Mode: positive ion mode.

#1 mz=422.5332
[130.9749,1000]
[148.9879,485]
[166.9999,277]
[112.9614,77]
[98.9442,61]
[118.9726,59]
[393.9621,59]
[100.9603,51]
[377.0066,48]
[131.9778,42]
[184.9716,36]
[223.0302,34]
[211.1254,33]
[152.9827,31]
Likely inorganic or metal-containing ion. It comes off at 258 s.

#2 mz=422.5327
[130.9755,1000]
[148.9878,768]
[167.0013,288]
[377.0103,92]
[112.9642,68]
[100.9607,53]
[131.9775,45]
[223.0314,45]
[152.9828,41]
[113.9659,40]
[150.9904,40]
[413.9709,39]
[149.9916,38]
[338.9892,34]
Likely inorganic or metal-containing ion. It comes off at 260 s.

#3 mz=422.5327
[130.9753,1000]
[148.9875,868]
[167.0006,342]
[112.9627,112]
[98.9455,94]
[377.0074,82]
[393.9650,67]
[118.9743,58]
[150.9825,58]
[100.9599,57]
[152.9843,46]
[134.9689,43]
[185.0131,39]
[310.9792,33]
Likely inorganic or metal-containing ion. It comes off at 261 s.

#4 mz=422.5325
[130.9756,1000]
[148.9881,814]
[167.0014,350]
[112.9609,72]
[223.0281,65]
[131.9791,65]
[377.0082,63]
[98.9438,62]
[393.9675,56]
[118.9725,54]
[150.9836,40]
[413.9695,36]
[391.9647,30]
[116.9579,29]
Likely inorganic or metal-containing ion. It comes off at 265 s.

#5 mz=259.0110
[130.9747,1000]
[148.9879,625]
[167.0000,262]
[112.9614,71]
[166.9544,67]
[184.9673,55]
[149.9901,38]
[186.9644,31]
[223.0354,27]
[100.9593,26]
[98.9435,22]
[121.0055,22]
Likely inorganic or metal-containing ion. A better scan would help confirm this. It comes off at 267 s.

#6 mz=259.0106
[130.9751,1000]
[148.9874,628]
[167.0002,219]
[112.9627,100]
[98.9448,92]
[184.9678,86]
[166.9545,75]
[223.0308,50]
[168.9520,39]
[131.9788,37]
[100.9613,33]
Likely inorganic or metal-containing ion. A better scan would help confirm this. It comes off at 269 s.

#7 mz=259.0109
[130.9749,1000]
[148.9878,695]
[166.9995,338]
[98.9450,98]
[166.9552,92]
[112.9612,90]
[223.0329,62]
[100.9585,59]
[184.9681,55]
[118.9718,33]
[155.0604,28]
Likely inorganic or metal-containing ion. A better scan would help confirm this. It comes off at 271 s.

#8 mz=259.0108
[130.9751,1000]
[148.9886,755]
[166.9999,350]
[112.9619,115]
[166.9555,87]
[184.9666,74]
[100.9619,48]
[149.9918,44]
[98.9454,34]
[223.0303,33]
Likely inorganic or metal-containing ion. A better scan would help confirm this. It comes off at 274 s.

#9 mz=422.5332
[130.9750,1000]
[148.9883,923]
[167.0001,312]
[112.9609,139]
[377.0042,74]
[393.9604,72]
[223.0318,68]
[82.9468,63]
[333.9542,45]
Likely inorganic or metal-containing ion. It comes off at 297 s.

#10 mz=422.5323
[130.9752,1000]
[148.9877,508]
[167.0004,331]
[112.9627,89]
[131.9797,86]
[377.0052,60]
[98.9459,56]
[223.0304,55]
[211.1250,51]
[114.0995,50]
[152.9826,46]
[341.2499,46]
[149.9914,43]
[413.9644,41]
Likely inorganic or metal-containing ion. It comes off at 299 s.

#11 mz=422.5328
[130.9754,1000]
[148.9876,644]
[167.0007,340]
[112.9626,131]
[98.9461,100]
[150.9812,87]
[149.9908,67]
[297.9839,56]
Likely inorganic or metal-containing ion. It comes off at 301 s.

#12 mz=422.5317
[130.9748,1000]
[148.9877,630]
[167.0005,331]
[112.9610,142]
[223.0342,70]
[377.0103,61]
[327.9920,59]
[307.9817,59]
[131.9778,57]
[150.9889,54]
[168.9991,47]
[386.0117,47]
Likely inorganic or metal-containing ion. It comes off at 302 s.

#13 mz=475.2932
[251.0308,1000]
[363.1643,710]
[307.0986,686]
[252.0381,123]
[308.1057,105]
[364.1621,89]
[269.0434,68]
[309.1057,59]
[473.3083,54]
Tentative composition C26H35N8O+. Another ion of the same compound would help confirm this. Much of the strong signal is not assigned to this ion. It comes off at 344 s.

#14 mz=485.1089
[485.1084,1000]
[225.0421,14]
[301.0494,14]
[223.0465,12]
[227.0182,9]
Likely siloxane background ion. A better scan would help confirm this. It comes off at 345 s.

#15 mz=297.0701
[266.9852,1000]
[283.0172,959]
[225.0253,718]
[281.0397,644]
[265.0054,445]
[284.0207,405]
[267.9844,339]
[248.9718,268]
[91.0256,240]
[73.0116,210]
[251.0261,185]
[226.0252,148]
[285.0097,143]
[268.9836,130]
Likely metal adduct ion. It comes off at 347 s.

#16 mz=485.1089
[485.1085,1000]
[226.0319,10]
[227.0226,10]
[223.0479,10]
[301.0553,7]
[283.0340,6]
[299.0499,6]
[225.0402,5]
Likely siloxane background ion. A better scan would help confirm this. It comes off at 349 s.

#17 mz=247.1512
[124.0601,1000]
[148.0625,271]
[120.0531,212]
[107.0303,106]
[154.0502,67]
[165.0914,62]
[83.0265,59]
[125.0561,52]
No formula scored well. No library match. It comes off at 367 s.

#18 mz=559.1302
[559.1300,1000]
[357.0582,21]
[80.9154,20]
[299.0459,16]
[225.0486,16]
Tentative composition C26H25ClN6NaO3S+. A better scan would help confirm this. It comes off at 369 s.
Candidates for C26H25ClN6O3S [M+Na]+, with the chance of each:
- 0.08 N#CCCN(C1CCCC1)S(=O)(=O)c1ccc(Nc2ncc3c(n2)-c2ccc(Cl)cc2NC(=O)C3)cc1
- 0.03 [C-]#[N+]CCN(C1CCCC1)S(=O)(=O)c1ccc(Nc2ncc3c(n2)-c2ccc(Cl)cc2NC(=O)C3)cc1
- 0.89 other

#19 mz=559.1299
[559.1297,1000] = C26H25ClN6NaO3S+ precursor
[357.0581,14]
[223.0482,12] = C11H8N2NaO2+
[301.0499,9]
[225.0249,9] = C10H10ClN2S+
[286.9962,8]
[225.0444,8]
[299.0503,8]
[284.9964,7]
[300.0528,7]
[227.0260,6]
[224.0450,6]
Tentative composition C26H25ClN6NaO3S+. A better scan would help confirm this. It comes off at 370 s.
Candidates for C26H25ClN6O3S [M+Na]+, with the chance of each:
- 0.08 N#CCCN(C1CCCC1)S(=O)(=O)c1ccc(Nc2ncc3c(n2)-c2ccc(Cl)cc2NC(=O)C3)cc1
- 0.03 [C-]#[N+]CCN(C1CCCC1)S(=O)(=O)c1ccc(Nc2ncc3c(n2)-c2ccc(Cl)cc2NC(=O)C3)cc1
- 0.89 other

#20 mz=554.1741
[355.0593,1000] = C17H12ClN4O3+
[223.0463,826]
[299.0496,783]
[225.0256,609] = C10H10ClN2S+
[284.9964,492]
[356.0616,380]
[300.0507,246]
[224.0461,239]
[357.0592,234]
[281.0385,212]
[266.9848,178]
[371.0922,153] = C16H15N6O3S+
[226.0266,137]
[285.9969,134]
Tentative composition C26H29ClN7O3S+. Another ion of the same compound would help confirm this. It comes off at 372 s.

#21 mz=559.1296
[559.1291,1000] = C26H25ClN6NaO3S+ precursor
[357.0584,23] = C22H13O3S+
[223.0468,12]
[225.0426,12]
[301.0466,11]
[286.9933,10]
[284.9977,9]
[299.0494,8]
[300.0512,8]
[356.0629,7]
[285.9981,6] = C11H6ClN3NaO3+
[358.0589,6]
[227.0233,6]
[355.0616,6]
Tentative composition C26H25ClN6NaO3S+. A better scan would help confirm this. It comes off at 373 s.
Candidates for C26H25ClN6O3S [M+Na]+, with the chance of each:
- 0.08 N#CCCN(C1CCCC1)S(=O)(=O)c1ccc(Nc2ncc3c(n2)-c2ccc(Cl)cc2NC(=O)C3)cc1
- 0.03 [C-]#[N+]CCN(C1CCCC1)S(=O)(=O)c1ccc(Nc2ncc3c(n2)-c2ccc(Cl)cc2NC(=O)C3)cc1
- 0.89 other

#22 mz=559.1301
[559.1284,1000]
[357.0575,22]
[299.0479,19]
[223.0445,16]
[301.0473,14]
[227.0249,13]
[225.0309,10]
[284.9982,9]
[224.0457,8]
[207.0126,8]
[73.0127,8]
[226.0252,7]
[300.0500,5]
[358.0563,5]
Tentative composition C26H25ClN6NaO3S+. A better scan would help confirm this. It comes off at 375 s.
Candidates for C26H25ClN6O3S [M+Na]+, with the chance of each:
- 0.08 N#CCCN(C1CCCC1)S(=O)(=O)c1ccc(Nc2ncc3c(n2)-c2ccc(Cl)cc2NC(=O)C3)cc1
- 0.03 [C-]#[N+]CCN(C1CCCC1)S(=O)(=O)c1ccc(Nc2ncc3c(n2)-c2ccc(Cl)cc2NC(=O)C3)cc1
- 0.89 other

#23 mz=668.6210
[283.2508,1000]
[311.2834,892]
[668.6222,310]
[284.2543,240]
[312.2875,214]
Tentative composition C41H82NO5+. A better scan would help confirm this. It comes off at 387 s.

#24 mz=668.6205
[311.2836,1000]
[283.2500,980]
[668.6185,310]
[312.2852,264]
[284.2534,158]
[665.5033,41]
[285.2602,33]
Tentative composition C41H82NO5+. A better scan would help confirm this. It comes off at 389 s.

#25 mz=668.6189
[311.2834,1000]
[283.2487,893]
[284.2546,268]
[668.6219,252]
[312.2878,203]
Tentative composition C41H82NO5+. A better scan would help confirm this. It comes off at 390 s.

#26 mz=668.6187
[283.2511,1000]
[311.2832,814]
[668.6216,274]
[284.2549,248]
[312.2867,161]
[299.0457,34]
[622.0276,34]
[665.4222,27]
Tentative composition C41H82NO5+. A better scan would help confirm this. It comes off at 400 s.

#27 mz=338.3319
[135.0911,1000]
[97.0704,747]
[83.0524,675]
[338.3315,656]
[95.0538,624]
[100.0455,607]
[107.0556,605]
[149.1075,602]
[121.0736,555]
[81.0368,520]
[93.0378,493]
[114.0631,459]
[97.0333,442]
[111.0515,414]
No formula scored well. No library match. It comes off at 406 s.

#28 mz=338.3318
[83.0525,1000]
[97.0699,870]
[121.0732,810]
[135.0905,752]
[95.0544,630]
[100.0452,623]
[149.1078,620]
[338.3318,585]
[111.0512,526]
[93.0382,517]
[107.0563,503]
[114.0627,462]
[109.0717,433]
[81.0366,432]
No formula scored well. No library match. It comes off at 407 s.

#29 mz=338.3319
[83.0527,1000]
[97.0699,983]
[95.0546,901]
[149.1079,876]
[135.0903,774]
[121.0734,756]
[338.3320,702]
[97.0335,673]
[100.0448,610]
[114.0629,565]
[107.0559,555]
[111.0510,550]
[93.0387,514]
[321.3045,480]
Neutral losses: NH3 to 321.3045. No formula scored well. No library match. It comes off at 409 s.

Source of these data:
Instrument: impact HD
Run type: pooled QC
Dataset: Human Skin Microbiome Isolates
Keywords: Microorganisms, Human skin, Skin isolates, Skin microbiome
